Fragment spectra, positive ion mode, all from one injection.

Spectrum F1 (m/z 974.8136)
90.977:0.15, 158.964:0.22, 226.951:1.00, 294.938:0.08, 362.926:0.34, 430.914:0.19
Likely salt cluster ion: C14H10O24F6Na13+. Estimated probability 0.88. Retention time: 2040 s.

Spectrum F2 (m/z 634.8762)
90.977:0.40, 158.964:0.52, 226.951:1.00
Likely inorganic or metal-containing ion. Estimated probability 0.80. Retention time: 2040 s.

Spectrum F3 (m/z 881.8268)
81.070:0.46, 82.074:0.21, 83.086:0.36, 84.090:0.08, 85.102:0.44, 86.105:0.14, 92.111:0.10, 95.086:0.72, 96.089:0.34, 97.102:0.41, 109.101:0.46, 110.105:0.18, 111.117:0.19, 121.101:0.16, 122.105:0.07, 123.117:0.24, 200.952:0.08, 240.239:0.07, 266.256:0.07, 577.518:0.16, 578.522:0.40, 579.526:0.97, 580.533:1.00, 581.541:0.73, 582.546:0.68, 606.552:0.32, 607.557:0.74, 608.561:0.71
Ion formula probably C54H109N2O6+. Another ion of the same compound would help confirm this. Estimated probability 0.89. Retention time: 2023 s.
Annotated peaks: 81.070 C6H9+ | 83.086 C6H11+ | 85.102 C6H13+ | 95.086 C7H11+ | 97.102 C7H13+ | 109.101 C8H13+ | 111.117 C8H15+ | 121.101 C9H13+ | 123.117 C9H15+ | 577.518 C32H69N2O6+ | 580.533 C36H70NO4+ | 582.546 C36H72NO4+

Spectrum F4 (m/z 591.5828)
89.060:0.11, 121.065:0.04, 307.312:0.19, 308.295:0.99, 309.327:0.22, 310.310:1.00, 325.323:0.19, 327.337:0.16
Ion C38H75N2O2+, likely [M+H]+ of C38H74N2O2; structure open. Retention time: 2036 s.

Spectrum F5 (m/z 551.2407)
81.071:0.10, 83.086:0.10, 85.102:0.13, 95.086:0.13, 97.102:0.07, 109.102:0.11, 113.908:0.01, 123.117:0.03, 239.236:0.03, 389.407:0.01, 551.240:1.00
Tentative formulas, best first: C33H36NaO6+ 0.11. Small ions: 123.117 C9H15+, 109.102 C8H13+, 97.102 C7H13+, 95.086 C7H11+, 85.102 C6H13+, 83.086 C6H11+, 81.071 C6H9+. Retention time: 2027 s.

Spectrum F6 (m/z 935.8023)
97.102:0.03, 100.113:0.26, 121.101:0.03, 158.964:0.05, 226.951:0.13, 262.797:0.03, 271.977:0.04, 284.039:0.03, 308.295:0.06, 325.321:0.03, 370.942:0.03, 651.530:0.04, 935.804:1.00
Small ions: 100.113 C6H14N+, 97.102 C7H13+. Retention time: 2033 s.

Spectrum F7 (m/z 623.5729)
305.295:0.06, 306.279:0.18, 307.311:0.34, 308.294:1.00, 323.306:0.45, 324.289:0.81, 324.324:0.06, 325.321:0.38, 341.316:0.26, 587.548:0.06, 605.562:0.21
Ion C38H75N2O4+, likely [M+H]+ of C38H74N2O4; structure open. Retention time: 2038 s.

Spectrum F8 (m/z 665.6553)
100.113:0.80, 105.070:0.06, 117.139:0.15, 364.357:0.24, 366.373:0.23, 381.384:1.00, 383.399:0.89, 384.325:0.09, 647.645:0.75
Ion C42H85N2O3+, likely [M+H]+ of C42H84N2O3; structure open. Retention time: 2021 s.

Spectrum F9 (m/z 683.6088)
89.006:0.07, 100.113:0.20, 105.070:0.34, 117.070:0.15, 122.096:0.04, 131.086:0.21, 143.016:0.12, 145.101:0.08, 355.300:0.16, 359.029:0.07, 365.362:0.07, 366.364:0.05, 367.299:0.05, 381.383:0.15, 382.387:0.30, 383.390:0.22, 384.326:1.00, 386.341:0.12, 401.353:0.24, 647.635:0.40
Mass differences fit HCl to 647.635. Small ions: 131.086 C10H11+, 117.070 C9H9+, 105.070 C8H9+, 100.113 C6H14N+. Retention time: 2035 s.

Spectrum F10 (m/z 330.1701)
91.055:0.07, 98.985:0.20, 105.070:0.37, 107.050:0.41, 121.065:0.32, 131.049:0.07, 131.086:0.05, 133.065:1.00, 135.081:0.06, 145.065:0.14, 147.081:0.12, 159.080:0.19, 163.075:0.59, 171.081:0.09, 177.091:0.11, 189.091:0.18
Tentatively c1cc(OCC2CO2)ccc1Cc1ccc(OCC2CO2)cc1 or a related isomer (C19H20O4, [M+NH4]+). Estimated probability 0.57. Retention time: 2034 s.
Annotated peaks: 91.055 C7H7+ | 105.070 C8H9+ | 107.050 C7H7O+ | 121.065 C8H9O+ | 131.049 C9H7O+ loss of C10H17NO3 | 131.086 C10H11+ loss of C9H13NO4 | 133.065 C9H9O+ loss of C10H15NO3 | 135.081 C9H11O+ loss of C10H13NO3 | 145.065 C10H9O+ loss of C9H15NO3 | 147.081 C10H11O+ loss of C9H13NO3 | 159.080 C11H11O+ loss of C8H13NO3 | 163.075 C10H11O2+ loss of C9H13NO2 | 171.081 C12H11O+ loss of C7H13NO3 | 177.091 C11H13O2+ loss of C8H11NO2 | 189.091 C12H13O2+ loss of C7H11NO2
Candidates for C19H20O4 [M+NH4]+, with the chance of each: c1cc(OCC2CO2)ccc1Cc1ccc(OCC2CO2)cc1, p=18% | c1ccc(OCC2CO2)c(Cc2ccccc2OCC2CO2)c1, p=12% | c1ccc(OCC2CO2)c(Cc2ccc(OCC3CO3)cc2)c1, p=7% | none of these, p=63%

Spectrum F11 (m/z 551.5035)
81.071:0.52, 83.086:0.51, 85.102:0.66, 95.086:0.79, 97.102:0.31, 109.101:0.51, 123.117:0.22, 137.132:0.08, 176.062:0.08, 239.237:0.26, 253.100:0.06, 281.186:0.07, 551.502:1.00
Ion formula probably C35H67O4+. Estimated probability 0.70. Retention time: 2027 s.
Annotated peaks: 81.071 C6H9+ | 83.086 C6H11+ | 85.102 C6H13+ | 95.086 C7H11+ | 97.102 C7H13+ | 109.101 C8H13+ | 123.117 C9H15+ | 239.237 C16H31O+ | 551.502 C35H67O4+ precursor

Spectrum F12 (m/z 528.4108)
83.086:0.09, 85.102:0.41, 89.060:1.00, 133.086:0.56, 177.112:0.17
Tentatively CCCCCCCCCCOCCOCCOCCOCCOCCOCCOCCOCCO or a related isomer (C26H54O9, [M+NH4]+). Class: Organooxygen compounds. Estimated probability 0.52. Retention time: 2037 s.
Annotated peaks: 83.086 C6H11+ | 85.102 C6H13+ | 89.060 C4H9O2+ | 133.086 C6H13O3+ | 177.112 C8H17O4+
Candidates for C26H54O9 [M+NH4]+, with the chance of each: CCCCCCCCCCOCCOCCOCCOCCOCCOCCOCCOCCO, p=47% | CC(C)CCCCCCCOCCOCCOCCOCCOCCOCCOCCOCCO, p=8% | CCCCCC(CCC)COCCOCCOCCOCCOCCOCCOCCOCCO, p=4% | none of these, p=41%

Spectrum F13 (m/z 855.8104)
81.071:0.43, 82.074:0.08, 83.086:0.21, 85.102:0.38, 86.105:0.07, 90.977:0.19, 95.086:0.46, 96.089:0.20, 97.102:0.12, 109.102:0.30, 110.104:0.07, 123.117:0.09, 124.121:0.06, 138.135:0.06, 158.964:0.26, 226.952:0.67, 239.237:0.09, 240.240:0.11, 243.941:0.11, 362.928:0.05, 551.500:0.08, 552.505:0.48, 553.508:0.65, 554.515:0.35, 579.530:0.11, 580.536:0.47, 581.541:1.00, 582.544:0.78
Ion formula probably C52H107N2O6+. Another ion of the same compound would help confirm this. Estimated probability 0.72. Retention time: 2027 s.
Annotated peaks: 81.071 C6H9+ | 83.086 C6H11+ | 85.102 C6H13+ | 95.086 C7H11+ | 97.102 C7H13+ | 109.102 C8H13+ | 123.117 C9H15+ | 239.237 C16H31O+ | 554.515 C34H68NO4+

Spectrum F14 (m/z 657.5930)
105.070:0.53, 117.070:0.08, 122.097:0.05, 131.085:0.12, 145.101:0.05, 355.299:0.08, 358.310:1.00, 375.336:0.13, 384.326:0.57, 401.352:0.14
Ion formula probably C42H77N2O3+. Retention time: 2034 s.

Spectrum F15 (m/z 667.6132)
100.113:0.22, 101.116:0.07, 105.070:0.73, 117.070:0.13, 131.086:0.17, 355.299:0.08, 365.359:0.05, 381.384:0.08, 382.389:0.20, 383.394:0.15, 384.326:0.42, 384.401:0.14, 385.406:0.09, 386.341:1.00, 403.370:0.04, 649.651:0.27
Small ions: 131.086 C10H11+, 117.070 C9H9+, 105.070 C8H9+, 100.113 C6H14N+. Retention time: 2032 s.

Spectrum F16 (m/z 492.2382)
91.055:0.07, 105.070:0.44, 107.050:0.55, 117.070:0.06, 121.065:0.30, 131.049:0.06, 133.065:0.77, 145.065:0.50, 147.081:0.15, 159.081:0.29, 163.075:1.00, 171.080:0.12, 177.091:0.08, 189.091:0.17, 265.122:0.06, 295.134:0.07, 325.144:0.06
Ion C29H34NO6+, likely [M+NH4]+ of C29H30O6; structure open. Estimated probability 0.98. Retention time: 2030 s.
Annotated peaks: 91.055 C7H7+ | 105.070 C8H9+ | 107.050 C7H7O+ | 117.070 C9H9+ | 121.065 C8H9O+ | 131.049 C9H7O+ | 133.065 C9H9O+ | 145.065 C10H9O+ | 147.081 C10H11O+ | 159.081 C11H11O+ | 163.075 C10H11O2+ | 177.091 C11H13O2+ | 189.091 C12H13O2+ | 295.134 C19H19O3+ loss of C10H15NO3 | 325.144 C20H21O4+ loss of C9H13NO2
Candidates for C29H30O6 [M+NH4]+, with the chance of each: c1ccc(OCC2CO2)c(Cc2cccc(Cc3ccccc3OCC3CO3)c2OCC2CO2)c1, p=9% | CC(c1ccc(OCC2CO2)cc1)(c1ccc(OCC2CO2)cc1)c1ccc(OCC2CO2)cc1, p=6% | c1cc(OCC2CO2)ccc1Cc1ccc(Cc2ccc(OCC3CO3)cc2)c(OCC2CO2)c1, p=4% | none of these, p=81%

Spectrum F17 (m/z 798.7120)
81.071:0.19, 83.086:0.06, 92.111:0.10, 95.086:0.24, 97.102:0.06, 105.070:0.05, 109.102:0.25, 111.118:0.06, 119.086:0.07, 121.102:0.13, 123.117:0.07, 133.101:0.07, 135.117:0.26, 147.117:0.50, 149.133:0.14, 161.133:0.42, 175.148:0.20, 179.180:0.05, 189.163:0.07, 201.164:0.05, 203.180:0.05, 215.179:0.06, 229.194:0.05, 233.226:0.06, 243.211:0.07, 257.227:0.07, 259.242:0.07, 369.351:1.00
Ion formula probably C55H92NO2+. Class: Steroids and steroid derivatives. Estimated probability 0.80. Retention time: 2022 s.
Annotated peaks: 81.071 C6H9+ | 83.086 C6H11+ | 95.086 C7H11+ | 97.102 C7H13+ | 105.070 C8H9+ | 109.102 C8H13+ | 111.118 C8H15+ | 119.086 C9H11+ | 121.102 C9H13+ | 123.117 C9H15+ | 133.101 C10H13+ | 135.117 C10H15+ | 147.117 C11H15+ | 149.133 C11H17+ | 161.133 C12H17+ | 179.180 C13H23+ | 201.164 C15H21+ | 203.180 C15H23+ | 215.179 C16H23+ | 257.227 C19H29+

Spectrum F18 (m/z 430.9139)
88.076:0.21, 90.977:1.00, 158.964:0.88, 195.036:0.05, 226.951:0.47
Likely salt cluster ion: C6H6O12Na7+. Estimated probability 0.84. Retention time: 2030 s.

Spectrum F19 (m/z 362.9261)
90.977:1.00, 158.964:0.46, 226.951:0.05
Likely salt cluster ion: C5H5O10Na6+. Estimated probability 0.94. Retention time: 2032 s.

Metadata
Sample origin: Homo sapiens
MS platform: Exactive (Thermo Scientific)
Study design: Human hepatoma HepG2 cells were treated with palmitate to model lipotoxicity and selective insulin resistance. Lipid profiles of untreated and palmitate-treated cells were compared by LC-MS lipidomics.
Sample: strain: HepG2; treatment: untreated control; extract: chloroform/methanol; material: hepatoma cells
Project: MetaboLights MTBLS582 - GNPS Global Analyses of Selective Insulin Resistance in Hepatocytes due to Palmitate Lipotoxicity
